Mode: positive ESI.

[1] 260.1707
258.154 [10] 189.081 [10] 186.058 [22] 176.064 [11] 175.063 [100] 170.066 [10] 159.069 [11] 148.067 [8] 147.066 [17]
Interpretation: Probably not a sample metabolite as such: calcium adduct ion, CaC15H26N+. This scan alone may not settle the call. Estimated probability 0.80. RT 426 s.

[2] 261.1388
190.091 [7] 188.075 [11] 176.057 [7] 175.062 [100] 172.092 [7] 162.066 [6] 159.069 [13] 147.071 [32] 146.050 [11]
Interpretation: Probably not a sample metabolite as such: calcium adduct ion, CaC11H25O4+. Estimated probability 0.51. RT 455 s.

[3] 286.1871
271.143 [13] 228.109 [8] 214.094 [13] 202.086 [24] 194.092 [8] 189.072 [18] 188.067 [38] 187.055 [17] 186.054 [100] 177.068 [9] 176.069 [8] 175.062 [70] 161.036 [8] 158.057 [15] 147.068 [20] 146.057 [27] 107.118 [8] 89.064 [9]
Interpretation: Probably not a sample metabolite as such: calcium adduct ion, CaC15H29NNa+. Estimated probability 0.79. RT 307 s.

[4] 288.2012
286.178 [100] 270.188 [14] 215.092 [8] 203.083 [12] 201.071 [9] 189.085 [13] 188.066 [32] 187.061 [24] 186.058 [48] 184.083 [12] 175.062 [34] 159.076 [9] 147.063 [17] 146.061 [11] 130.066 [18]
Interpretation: Probably not a sample metabolite as such: calcium adduct ion, CaC17H30N+. Estimated probability 0.56. RT 359 s.

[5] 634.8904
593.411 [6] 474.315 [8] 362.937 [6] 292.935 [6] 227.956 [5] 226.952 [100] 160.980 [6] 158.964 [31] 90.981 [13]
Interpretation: Reads as inorganic or metal-containing ion. Estimated probability 0.80. RT 493 s.

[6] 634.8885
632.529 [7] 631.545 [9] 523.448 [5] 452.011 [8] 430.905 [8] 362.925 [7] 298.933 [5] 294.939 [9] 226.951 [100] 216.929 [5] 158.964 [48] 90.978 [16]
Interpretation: Reads as inorganic or metal-containing ion. Estimated probability 0.80. RT 501 s.

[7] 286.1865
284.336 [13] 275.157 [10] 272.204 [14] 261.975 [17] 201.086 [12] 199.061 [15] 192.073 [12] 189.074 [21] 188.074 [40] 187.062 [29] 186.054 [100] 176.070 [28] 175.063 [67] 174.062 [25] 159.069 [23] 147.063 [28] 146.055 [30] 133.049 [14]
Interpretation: Probably not a sample metabolite as such: calcium adduct ion, CaC15H29NNa+. Estimated probability 0.79. RT 320 s.

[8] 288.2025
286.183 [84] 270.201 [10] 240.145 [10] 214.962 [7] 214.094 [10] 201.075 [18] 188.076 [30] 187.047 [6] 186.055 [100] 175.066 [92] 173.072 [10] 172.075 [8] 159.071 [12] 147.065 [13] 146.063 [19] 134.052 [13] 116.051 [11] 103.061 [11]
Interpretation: Probably not a sample metabolite as such: magnesium adduct ion, MgC14H29N2ONa+. Estimated probability 0.58. RT 416 s.

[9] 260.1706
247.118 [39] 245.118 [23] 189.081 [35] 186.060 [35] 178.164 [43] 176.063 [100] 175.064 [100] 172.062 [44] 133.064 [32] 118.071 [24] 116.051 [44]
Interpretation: Probably not a sample metabolite as such: calcium adduct ion, CaC15H26N+. This scan alone may not settle the call. Estimated probability 0.69. RT 422 s.

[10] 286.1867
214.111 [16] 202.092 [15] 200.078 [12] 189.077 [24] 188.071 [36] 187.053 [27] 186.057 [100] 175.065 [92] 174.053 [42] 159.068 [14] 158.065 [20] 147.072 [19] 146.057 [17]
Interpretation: Probably not a sample metabolite as such: calcium adduct ion, CaC17H28N+. Estimated probability 0.81. RT 419 s.

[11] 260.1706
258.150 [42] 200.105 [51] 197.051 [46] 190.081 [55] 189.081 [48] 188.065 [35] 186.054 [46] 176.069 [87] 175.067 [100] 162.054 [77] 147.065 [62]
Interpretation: Probably not a sample metabolite as such: calcium adduct ion, CaC15H26N+. This scan alone may not settle the call. Estimated probability 0.60. RT 314 s.

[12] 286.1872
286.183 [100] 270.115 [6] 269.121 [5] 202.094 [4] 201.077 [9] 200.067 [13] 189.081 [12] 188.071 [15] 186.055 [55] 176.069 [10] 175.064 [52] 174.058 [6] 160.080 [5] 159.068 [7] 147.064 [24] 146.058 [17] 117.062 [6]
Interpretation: Probably not a sample metabolite as such: calcium adduct ion, CaC15H29NNa+. Estimated probability 0.79. RT 434 s.

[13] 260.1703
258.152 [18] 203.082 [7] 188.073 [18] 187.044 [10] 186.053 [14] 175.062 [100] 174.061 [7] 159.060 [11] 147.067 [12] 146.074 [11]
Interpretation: Probably not a sample metabolite as such: calcium adduct ion, CaC15H26N+. This scan alone may not settle the call. Estimated probability 0.76. RT 434 s.

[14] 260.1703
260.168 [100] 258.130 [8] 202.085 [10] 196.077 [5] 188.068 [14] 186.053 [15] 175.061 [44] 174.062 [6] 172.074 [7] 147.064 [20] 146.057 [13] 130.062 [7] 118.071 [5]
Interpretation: Probably not a sample metabolite as such: calcium adduct ion, CaC15H26N+. This scan alone may not settle the call. Estimated probability 0.72. RT 432 s.

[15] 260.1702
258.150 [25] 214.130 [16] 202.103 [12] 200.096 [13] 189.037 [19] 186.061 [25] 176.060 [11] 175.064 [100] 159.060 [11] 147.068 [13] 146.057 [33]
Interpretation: Probably not a sample metabolite as such: calcium adduct ion, CaC15H26N+. This scan alone may not settle the call. Estimated probability 0.68. RT 303 s.

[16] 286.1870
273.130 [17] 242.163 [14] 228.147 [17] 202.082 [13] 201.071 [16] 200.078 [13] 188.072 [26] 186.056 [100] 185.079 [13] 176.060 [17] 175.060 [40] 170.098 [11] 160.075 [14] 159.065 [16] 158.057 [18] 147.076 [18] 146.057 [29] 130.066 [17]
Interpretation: Probably not a sample metabolite as such: calcium adduct ion, CaC17H28N+. This scan alone may not settle the call. Estimated probability 0.67. RT 424 s.

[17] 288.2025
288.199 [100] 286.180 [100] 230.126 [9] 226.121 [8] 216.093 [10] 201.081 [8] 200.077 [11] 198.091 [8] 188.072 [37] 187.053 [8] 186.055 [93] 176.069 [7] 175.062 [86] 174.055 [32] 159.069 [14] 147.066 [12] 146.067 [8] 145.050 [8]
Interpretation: Probably not a sample metabolite as such: calcium adduct ion, CaC17H30N+. Estimated probability 0.56. RT 328 s.

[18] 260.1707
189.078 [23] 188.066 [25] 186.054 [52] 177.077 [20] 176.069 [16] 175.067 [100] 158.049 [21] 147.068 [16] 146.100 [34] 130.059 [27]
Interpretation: Probably not a sample metabolite as such: calcium adduct ion, CaC15H26N+. This scan alone may not settle the call. Estimated probability 0.66. RT 320 s.

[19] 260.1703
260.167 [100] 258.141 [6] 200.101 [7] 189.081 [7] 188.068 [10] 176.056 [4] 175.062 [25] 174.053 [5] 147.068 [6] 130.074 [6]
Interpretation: Probably not a sample metabolite as such: calcium adduct ion, CaC15H26N+. This scan alone may not settle the call. Estimated probability 0.71. RT 309 s.

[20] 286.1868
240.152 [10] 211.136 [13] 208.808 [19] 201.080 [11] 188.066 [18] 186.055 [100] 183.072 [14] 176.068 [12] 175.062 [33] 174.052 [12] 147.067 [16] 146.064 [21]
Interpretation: Probably not a sample metabolite as such: calcium adduct ion, CaC17H28N+. This scan alone may not settle the call. Estimated probability 0.66. RT 409 s.

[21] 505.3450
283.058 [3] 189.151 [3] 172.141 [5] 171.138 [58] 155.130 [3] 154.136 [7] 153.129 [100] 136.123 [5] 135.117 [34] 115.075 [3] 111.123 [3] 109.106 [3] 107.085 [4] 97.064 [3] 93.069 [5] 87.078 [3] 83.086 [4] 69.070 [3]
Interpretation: Likely Rha-C10-C10, CCCCCCCC(CC(=O)O)OC(=O)CC(CCCCCCC)OC1OC(C)C(O)C(O)C1O or a close isomer (C26H48O9, [M+H]+). Class: Fatty Acyls. Estimated probability 0.80. RT 310 s.
Possible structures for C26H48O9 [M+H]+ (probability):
  Rha-C10-C10, CCCCCCCC(CC(=O)O)OC(=O)CC(CCCCCCC)OC1OC(C)C(O)C(O)C1O (0.80)
  other (0.20)
Assigned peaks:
  171.138: C10H19O2+
  153.129: C10H17O+
  135.117: C10H15+
  107.085: C8H11+
  93.069: C7H9+
  83.086: C6H11+

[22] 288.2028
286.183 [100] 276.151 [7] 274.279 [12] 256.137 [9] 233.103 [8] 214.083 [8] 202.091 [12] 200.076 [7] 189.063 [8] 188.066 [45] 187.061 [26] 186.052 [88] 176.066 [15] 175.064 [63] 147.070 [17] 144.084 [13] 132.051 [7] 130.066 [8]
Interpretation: Probably not a sample metabolite as such: magnesium adduct ion, MgC14H29N2ONa+. Estimated probability 0.58. RT 314 s.

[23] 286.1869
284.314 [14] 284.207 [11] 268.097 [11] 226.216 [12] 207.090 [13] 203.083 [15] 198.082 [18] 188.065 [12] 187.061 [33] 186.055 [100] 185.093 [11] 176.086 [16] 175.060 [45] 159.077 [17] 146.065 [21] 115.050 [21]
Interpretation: Probably not a sample metabolite as such: calcium adduct ion, CaC17H28N+. This scan alone may not settle the call. Estimated probability 0.70. RT 422 s.

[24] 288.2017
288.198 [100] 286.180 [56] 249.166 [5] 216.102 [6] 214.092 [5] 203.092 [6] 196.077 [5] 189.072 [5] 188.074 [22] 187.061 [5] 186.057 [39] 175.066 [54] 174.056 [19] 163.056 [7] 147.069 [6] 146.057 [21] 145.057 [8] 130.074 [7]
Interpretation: Probably not a sample metabolite as such: calcium adduct ion, CaC17H30N+. Estimated probability 0.56. RT 349 s.

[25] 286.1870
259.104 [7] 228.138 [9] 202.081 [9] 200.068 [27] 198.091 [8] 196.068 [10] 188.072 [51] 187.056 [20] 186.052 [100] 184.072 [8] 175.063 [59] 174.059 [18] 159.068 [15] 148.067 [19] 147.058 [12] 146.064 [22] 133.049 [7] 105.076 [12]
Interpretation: Probably not a sample metabolite as such: calcium adduct ion, CaC15H29NNa+. Estimated probability 0.79. RT 305 s.

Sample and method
Species: Pseudomonas aeruginosa
Mass spectrometer: microTOF LC
Study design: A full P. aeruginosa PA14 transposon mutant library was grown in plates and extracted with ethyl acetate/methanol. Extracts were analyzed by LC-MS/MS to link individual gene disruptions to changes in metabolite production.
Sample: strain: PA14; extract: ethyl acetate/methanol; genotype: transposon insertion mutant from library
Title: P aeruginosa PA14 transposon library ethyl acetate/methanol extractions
